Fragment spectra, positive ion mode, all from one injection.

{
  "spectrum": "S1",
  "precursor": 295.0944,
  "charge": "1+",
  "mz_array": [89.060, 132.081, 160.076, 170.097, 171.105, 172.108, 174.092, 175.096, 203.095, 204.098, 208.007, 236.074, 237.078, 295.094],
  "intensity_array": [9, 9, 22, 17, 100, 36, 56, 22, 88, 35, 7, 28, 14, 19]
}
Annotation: Ion C13H16N3O3S+, likely [M+H]+ of C13H15N3O3S; structure open. The selected precursor is its M+1 isotope peak. Eluted at 11.3 min.

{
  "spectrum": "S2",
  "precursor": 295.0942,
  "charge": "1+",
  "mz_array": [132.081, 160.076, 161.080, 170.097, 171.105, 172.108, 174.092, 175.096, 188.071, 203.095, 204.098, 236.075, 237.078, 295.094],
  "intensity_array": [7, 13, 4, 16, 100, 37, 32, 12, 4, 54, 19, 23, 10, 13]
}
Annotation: Ion C13H16N3O3S+, likely [M+H]+ of C13H15N3O3S; structure open. The selected precursor is its M+1 isotope peak. Eluted at 11.5 min.

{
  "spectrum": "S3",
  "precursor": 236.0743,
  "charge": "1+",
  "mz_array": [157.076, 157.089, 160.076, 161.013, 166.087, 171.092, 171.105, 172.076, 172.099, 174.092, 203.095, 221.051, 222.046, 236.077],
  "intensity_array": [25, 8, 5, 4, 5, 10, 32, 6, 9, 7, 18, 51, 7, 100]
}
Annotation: [M+H]+ of C12H13NO2S; best candidate, uncertain: 5-(dimethylamino)naphthalene-1-sulfinic acid, CN(C)c1cccc2c(S(=O)O)cccc12. Eluted at 11.5 min.
Candidates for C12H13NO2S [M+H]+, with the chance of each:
  5-(dimethylamino)naphthalene-1-sulfinic acid, CN(C)c1cccc2c(S(=O)O)cccc12 (51%)
  other (49%)
Assigned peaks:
  236.077: precursor
  174.092: C11H12NO+ (CH2OS lost)
  172.076: C11H10NO+ (CH4OS lost)
  166.087: C9H12NO2+ (C3H2S lost)
  160.076: C10H10NO+ (C2H4OS lost)

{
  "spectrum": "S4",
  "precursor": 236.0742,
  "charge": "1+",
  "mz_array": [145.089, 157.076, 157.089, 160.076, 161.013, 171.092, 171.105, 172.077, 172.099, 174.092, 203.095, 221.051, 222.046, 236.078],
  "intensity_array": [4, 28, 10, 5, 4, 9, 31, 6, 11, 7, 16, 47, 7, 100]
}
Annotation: [M+H]+ of C12H13NO2S; best candidate, uncertain: 5-(dimethylamino)naphthalene-1-sulfinic acid, CN(C)c1cccc2c(S(=O)O)cccc12. Eluted at 11.6 min.
Candidates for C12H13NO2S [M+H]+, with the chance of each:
  5-(dimethylamino)naphthalene-1-sulfinic acid, CN(C)c1cccc2c(S(=O)O)cccc12 (50%)
  other (50%)
Assigned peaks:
  236.078: precursor
  174.092: C11H12NO+ (CH2OS lost)
  172.077: C11H10NO+ (CH4OS lost)
  160.076: C10H10NO+ (C2H4OS lost)

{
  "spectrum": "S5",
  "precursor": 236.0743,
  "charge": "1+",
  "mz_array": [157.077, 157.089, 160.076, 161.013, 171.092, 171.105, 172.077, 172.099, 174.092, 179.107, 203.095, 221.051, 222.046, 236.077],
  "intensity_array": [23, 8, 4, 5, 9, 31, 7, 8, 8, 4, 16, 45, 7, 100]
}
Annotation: [M+H]+ of C12H13NO2S; best candidate, uncertain: 5-(dimethylamino)naphthalene-1-sulfinic acid, CN(C)c1cccc2c(S(=O)O)cccc12. Eluted at 11.6 min.
Candidates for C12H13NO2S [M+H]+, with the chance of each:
  5-(dimethylamino)naphthalene-1-sulfinic acid, CN(C)c1cccc2c(S(=O)O)cccc12 (50%)
  other (50%)
Assigned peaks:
  236.077: precursor
  174.092: C11H12NO+ (CH2OS lost)
  172.077: C11H10NO+ (CH4OS lost)
  160.076: C10H10NO+ (C2H4OS lost)

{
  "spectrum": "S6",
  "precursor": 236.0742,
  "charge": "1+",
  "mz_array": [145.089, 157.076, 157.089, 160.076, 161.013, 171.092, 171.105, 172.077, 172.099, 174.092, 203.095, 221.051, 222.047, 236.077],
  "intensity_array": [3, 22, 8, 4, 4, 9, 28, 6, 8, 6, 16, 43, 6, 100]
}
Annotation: [M+H]+ of C12H13NO2S; best candidate, uncertain: 5-(dimethylamino)naphthalene-1-sulfinic acid, CN(C)c1cccc2c(S(=O)O)cccc12. Likely class: Naphthalenes. Eluted at 11.6 min.
Candidates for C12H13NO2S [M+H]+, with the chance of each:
  5-(dimethylamino)naphthalene-1-sulfinic acid, CN(C)c1cccc2c(S(=O)O)cccc12 (50%)
  other (50%)
Assigned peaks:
  236.077: precursor
  174.092: C11H12NO+ (CH2OS lost)
  172.077: C11H10NO+ (CH4OS lost)
  160.076: C10H10NO+ (C2H4OS lost)

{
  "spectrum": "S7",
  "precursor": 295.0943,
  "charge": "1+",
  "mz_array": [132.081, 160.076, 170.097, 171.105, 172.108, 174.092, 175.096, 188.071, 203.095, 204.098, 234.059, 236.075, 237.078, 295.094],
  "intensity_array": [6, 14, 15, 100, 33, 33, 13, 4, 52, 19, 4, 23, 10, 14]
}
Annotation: Ion C13H16N3O3S+, likely [M+H]+ of C13H15N3O3S; structure open. The selected precursor is its M+1 isotope peak. Eluted at 11.6 min.

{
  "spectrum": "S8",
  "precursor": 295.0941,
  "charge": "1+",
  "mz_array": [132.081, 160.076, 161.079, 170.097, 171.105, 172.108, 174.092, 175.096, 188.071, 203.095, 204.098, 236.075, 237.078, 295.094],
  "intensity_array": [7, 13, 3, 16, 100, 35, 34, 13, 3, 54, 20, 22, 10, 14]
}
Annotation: Ion C13H16N3O3S+, likely [M+H]+ of C13H15N3O3S; structure open. The selected precursor is its M+1 isotope peak. Eluted at 11.6 min.

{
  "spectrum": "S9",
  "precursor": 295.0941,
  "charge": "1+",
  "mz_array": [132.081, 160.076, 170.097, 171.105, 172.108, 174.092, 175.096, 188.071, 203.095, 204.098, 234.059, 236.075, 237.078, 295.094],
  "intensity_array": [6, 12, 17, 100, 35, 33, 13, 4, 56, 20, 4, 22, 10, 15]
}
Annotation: Ion C13H16N3O3S+, likely [M+H]+ of C13H15N3O3S; structure open. The selected precursor is its M+1 isotope peak. Eluted at 11.7 min.

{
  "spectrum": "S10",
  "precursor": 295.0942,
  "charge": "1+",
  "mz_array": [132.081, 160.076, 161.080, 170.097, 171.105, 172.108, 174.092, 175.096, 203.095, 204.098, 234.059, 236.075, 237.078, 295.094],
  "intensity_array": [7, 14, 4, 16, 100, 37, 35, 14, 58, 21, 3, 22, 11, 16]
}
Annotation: Ion C13H16N3O3S+, likely [M+H]+ of C13H15N3O3S; structure open. Likely class: Naphthalenes. The selected precursor is its M+1 isotope peak. Eluted at 11.8 min.

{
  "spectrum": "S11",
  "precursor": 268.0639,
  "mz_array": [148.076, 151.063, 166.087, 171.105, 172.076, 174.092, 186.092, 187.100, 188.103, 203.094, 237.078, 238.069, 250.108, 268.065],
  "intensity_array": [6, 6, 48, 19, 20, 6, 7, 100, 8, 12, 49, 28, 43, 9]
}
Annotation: Ion C12H14NO4S+, likely [M+H]+ of C12H13NO4S; structure open. Likely class: Naphthalenes. Eluted at 11.9 min.
Assigned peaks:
  268.065: precursor
  186.092: C12H12NO+ (H2O3S lost)
  174.092: C11H12NO+ (CH2O3S lost)
  172.076: C11H10NO+ (CH4O3S lost)
  166.087: C9H12NO2+
  148.076: C9H10NO+

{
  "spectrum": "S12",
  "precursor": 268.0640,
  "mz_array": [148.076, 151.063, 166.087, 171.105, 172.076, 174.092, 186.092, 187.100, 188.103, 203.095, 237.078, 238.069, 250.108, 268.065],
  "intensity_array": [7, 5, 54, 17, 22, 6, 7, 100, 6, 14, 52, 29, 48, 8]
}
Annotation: Ion C12H14NO4S+, likely [M+H]+ of C12H13NO4S; structure open. Eluted at 11.9 min.
Assigned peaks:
  268.065: precursor
  186.092: C12H12NO+ (H2O3S lost)
  174.092: C11H12NO+ (CH2O3S lost)
  172.076: C11H10NO+ (CH4O3S lost)
  166.087: C9H12NO2+
  148.076: C9H10NO+

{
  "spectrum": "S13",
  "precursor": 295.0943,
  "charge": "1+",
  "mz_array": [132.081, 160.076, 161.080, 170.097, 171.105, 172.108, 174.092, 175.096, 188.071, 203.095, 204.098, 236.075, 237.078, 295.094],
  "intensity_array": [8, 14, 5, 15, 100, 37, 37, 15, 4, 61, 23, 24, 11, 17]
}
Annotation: Ion C13H16N3O3S+, likely [M+H]+ of C13H15N3O3S; structure open. The selected precursor is its M+1 isotope peak. Eluted at 11.9 min.

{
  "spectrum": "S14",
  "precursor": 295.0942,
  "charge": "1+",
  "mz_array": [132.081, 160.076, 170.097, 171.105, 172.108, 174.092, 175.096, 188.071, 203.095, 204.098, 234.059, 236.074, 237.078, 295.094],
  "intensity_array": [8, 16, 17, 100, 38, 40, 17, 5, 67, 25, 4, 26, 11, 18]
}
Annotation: Ion C13H16N3O3S+, likely [M+H]+ of C13H15N3O3S; structure open. The selected precursor is its M+1 isotope peak. Eluted at 11.9 min.

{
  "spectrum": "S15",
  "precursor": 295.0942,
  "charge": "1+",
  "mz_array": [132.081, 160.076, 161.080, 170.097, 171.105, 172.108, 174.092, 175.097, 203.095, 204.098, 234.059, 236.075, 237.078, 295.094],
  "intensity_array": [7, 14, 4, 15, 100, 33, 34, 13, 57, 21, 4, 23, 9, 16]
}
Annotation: Ion C13H16N3O3S+, likely [M+H]+ of C13H15N3O3S; structure open. The selected precursor is its M+1 isotope peak. Eluted at 12.0 min.

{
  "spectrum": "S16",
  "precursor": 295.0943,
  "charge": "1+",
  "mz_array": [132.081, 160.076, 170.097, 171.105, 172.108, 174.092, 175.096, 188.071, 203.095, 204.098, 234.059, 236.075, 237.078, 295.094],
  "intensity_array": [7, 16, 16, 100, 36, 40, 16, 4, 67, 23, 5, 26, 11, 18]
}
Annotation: Ion C13H16N3O3S+, likely [M+H]+ of C13H15N3O3S; structure open. The selected precursor is its M+1 isotope peak. Eluted at 12.0 min.

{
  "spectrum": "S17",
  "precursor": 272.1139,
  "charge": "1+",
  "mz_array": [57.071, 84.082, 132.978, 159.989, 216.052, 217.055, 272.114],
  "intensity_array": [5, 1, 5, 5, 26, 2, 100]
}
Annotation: Precursor loses C4H8 to 216.052. By mass alone: 57.071 C4H9+. Candidate ion formulas, none certain: C12H18NO6+ (score 0.34, explains 91%). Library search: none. Eluted at 12.0 min.

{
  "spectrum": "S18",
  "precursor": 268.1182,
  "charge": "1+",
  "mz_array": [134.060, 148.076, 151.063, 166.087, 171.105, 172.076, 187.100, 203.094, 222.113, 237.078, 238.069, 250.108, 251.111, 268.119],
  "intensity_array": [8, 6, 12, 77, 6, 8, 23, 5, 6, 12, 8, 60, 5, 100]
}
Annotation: Ion C13H18NO5+, likely [M+H]+ of C13H17NO5; structure open. Eluted at 12.1 min.
Assigned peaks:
  268.119: precursor
  250.108: C13H16NO4+ (H2O lost)
  237.078: C12H13O5+ (CH5N lost)
  222.113: C12H16NO3+ (CH2O2 lost)
  203.094: C9H15O5+ (C4H3N lost)
  172.076: C11H10NO+ (C2H8O4 lost)
  166.087: C9H12NO2+
  148.076: C9H10NO+
  134.060: C8H8NO+

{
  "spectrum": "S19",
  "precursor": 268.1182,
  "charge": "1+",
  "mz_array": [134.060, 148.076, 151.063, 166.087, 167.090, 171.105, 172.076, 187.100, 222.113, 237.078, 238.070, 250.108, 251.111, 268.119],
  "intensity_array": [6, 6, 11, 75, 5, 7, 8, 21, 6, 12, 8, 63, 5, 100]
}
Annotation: Ion C13H18NO5+, likely [M+H]+ of C13H17NO5; structure open. Eluted at 12.1 min.
Assigned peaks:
  268.119: precursor
  250.108: C13H16NO4+ (H2O lost)
  237.078: C12H13O5+ (CH5N lost)
  222.113: C12H16NO3+ (CH2O2 lost)
  172.076: C11H10NO+ (C2H8O4 lost)
  166.087: C9H12NO2+
  148.076: C9H10NO+
  134.060: C8H8NO+

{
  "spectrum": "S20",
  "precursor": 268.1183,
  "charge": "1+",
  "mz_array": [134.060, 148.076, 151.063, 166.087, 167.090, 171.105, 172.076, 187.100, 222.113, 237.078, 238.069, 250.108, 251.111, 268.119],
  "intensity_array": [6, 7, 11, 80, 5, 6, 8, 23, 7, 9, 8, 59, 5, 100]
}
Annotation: Best ion formula, uncertain: C13H18NO5+. Eluted at 12.1 min.
Assigned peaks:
  268.119: precursor
  250.108: C13H16NO4+ (H2O lost)
  237.078: C12H13O5+ (CH5N lost)
  222.113: C12H16NO3+ (CH2O2 lost)
  172.076: C11H10NO+ (C2H8O4 lost)
  166.087: C9H12NO2+
  148.076: C9H10NO+
  134.060: C8H8NO+

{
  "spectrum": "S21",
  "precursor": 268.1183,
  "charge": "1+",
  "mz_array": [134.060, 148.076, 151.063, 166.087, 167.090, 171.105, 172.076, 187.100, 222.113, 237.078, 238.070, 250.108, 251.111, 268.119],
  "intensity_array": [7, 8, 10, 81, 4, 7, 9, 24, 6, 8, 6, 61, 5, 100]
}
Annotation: Best ion formula, uncertain: C13H18NO5+. Eluted at 12.1 min.
Assigned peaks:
  268.119: precursor
  250.108: C13H16NO4+ (H2O lost)
  237.078: C12H13O5+ (CH5N lost)
  222.113: C12H16NO3+ (CH2O2 lost)
  172.076: C11H10NO+ (C2H8O4 lost)
  166.087: C9H12NO2+
  148.076: C9H10NO+
  134.060: C8H8NO+

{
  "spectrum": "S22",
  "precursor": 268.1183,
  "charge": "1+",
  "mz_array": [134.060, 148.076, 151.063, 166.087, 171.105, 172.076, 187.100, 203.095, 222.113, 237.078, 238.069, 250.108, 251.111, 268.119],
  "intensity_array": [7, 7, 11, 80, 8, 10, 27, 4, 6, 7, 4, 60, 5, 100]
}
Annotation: Best ion formula, uncertain: C13H18NO5+. Eluted at 12.1 min.
Assigned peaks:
  268.119: precursor
  250.108: C13H16NO4+ (H2O lost)
  237.078: C12H13O5+ (CH5N lost)
  222.113: C12H16NO3+ (CH2O2 lost)
  172.076: C11H10NO+ (C2H8O4 lost)
  166.087: C9H12NO2+
  148.076: C9H10NO+
  134.060: C8H8NO+

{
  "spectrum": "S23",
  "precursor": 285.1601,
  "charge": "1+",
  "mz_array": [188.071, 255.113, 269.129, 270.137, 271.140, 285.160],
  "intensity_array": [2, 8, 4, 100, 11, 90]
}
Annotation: Candidate ion formulas, none certain: C17H21N2O2+ (score 0.84, explains 82%). Top candidate: [M+H]+ of C17H20N2O2. Under C17H21N2O2+: fragment formulas: 269.129 C16H17N2O2+, 255.113 C15H15N2O2+. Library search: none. Eluted at 12.1 min.

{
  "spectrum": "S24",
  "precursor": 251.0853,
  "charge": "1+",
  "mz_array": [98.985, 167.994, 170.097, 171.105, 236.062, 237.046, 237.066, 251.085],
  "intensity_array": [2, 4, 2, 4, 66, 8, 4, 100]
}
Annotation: [M+H]+ of C12H14N2O2S, probably Dansylamide, CN(C)c1cccc2c(S(N)(=O)=O)cccc12. Likely class: Naphthalenes. Eluted at 12.1 min.
Candidates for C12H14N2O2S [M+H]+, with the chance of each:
  Dansylamide, CN(C)c1cccc2c(S(N)(=O)=O)cccc12 (82%)
  other (18%)

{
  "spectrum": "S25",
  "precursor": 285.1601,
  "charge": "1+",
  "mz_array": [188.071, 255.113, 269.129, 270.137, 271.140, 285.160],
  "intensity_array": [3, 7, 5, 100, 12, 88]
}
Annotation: Candidate ion formulas, none certain: C17H21N2O2+ (score 0.80, explains 87%). Top candidate: [M+H]+ of C17H20N2O2. Under C17H21N2O2+: main product ions: 269.129 C16H17N2O2+, 255.113 C15H15N2O2+. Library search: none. Eluted at 12.1 min.

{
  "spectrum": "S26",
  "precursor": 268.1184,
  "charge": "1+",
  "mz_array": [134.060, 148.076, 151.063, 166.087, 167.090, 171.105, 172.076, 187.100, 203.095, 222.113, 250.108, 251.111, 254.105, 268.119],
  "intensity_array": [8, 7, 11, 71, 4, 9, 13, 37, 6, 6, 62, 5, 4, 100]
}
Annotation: Best ion formula, uncertain: C13H18NO5+. Eluted at 12.2 min.
Assigned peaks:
  268.119: precursor
  254.105: C12H16NO5+ (CH2 lost)
  250.108: C13H16NO4+ (H2O lost)
  222.113: C12H16NO3+ (CH2O2 lost)
  172.076: C11H10NO+ (C2H8O4 lost)
  166.087: C9H12NO2+
  148.076: C9H10NO+
  134.060: C8H8NO+

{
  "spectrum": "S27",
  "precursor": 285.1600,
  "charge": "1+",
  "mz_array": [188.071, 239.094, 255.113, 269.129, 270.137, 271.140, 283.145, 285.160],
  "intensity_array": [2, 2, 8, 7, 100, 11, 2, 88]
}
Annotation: Candidate ion formulas, none certain: C17H21N2O2+ (score 0.86, explains 84%). Top candidate: [M+H]+ of C17H20N2O2. Under C17H21N2O2+: fragment formulas: 269.129 C16H17N2O2+, 255.113 C15H15N2O2+. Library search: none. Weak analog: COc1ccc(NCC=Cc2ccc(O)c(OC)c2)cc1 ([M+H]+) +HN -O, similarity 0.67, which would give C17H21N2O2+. Eluted at 12.2 min.

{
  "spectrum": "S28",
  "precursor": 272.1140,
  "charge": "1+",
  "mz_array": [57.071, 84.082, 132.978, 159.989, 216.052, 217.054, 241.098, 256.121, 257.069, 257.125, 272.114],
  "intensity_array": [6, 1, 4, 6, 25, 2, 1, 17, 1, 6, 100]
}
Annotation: Precursor loses C4H8 to 216.052. By mass alone: 57.071 C4H9+. Candidate ion formulas, none certain: C12H18NO6+ (score 0.31, explains 79%). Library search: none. Eluted at 12.2 min.

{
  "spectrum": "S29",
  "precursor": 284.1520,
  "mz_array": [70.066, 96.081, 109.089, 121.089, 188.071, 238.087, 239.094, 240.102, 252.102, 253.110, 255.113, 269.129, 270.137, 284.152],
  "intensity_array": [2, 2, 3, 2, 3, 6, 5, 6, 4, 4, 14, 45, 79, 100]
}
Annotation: Best ion formula, uncertain: C15H18N5O+. Eluted at 12.2 min.
Assigned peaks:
  284.152: precursor
  270.137: C14H16N5O+ (CH2 lost)
  253.110: C14H13N4O+ (CH5N lost)
  239.094: C13H11N4O+ (C2H7N lost)

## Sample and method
Source given for the study: environmental samples
Method: hydroxyl derivatization
Title: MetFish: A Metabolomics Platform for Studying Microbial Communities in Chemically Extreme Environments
